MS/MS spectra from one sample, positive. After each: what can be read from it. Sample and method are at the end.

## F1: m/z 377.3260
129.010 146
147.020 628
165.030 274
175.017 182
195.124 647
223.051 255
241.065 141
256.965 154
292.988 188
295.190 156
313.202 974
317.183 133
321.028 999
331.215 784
Likely formula C21H44O5 ([M+H]+, ion C21H45O5+). RT = 2.2 min

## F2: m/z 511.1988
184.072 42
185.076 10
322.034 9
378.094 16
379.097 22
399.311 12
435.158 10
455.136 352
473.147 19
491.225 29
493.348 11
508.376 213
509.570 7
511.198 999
Ion formula probably C23H38NaO7P2+. This ion alone may not settle the call. Confidence 0.72. RT = 2.2 min

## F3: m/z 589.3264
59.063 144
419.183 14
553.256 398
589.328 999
Ion formula probably C35H45N2O6+. This ion alone may not settle the call. RT = 2.2 min

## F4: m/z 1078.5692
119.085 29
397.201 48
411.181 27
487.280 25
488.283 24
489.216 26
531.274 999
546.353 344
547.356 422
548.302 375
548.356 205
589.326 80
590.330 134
Ion formula probably C66H80NO12+. This ion alone may not settle the call. Some main peaks are unassigned, so the spectrum may be mixed. RT = 2.2 min

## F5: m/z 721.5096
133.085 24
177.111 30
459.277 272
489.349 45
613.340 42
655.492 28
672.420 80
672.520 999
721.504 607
Ion formula probably C36H74NaO12+. This ion alone may not settle the call. RT = 2.3 min

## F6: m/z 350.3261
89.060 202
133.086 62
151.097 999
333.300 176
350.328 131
Losses from the precursor: NH3 to 333.300. Assigned ions: 333.300 C19H41O4+, 151.097 C6H15O4+. [M+NH4]+ of C19H40O4; a weak lead is 2-[2-(2-tridecoxyethoxy)ethoxy]ethanol, CCCCCCCCCCCCCOCCOCCOCCO or something close to it. Likely class: Organooxygen compounds. Confidence 0.51. RT = 2.3 min.
Structure candidates for C19H40O4 [M+NH4]+, most likely first: 51% 2-[2-(2-tridecoxyethoxy)ethoxy]ethanol, CCCCCCCCCCCCCOCCOCCOCCO | 49% not listed

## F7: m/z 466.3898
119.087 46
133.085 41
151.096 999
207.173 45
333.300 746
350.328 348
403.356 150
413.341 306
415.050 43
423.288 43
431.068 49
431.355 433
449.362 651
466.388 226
Losses from the precursor: H2O + NH3 to 431.355. Main product ions: 449.362 C28H49O4+, 431.355 C28H47O3+, 333.300 C19H41O4+, 151.096 C6H15O4+. Ion formula probably C28H52NO4+. Confidence 0.56. RT = 2.3 min

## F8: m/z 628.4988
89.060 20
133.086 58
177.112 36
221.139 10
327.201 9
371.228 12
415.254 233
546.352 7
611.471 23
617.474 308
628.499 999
Peaks explained: 611.471 C32H67O10+, 415.254 C18H39O10+, 177.112 C8H17O4+, 133.086 C6H13O3+, 89.060 C4H9O2+. Likely formula C32H66O10 ([M+NH4]+, ion C32H70NO10+). Confidence 0.80. RT = 2.3 min.
Structure candidates for C32H66O10 [M+NH4]+, most likely first: 45% CCCCCCCCCCCCCCOCCOCCOCCOCCOCCOCCOCCOCCOCCO | 3% CCCCCCCCCCCCC(C)OCCOCCOCCOCCOCCOCCOCCOCCOCCO (in silico) | 52% not listed

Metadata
Run type: pooled QC
Dataset: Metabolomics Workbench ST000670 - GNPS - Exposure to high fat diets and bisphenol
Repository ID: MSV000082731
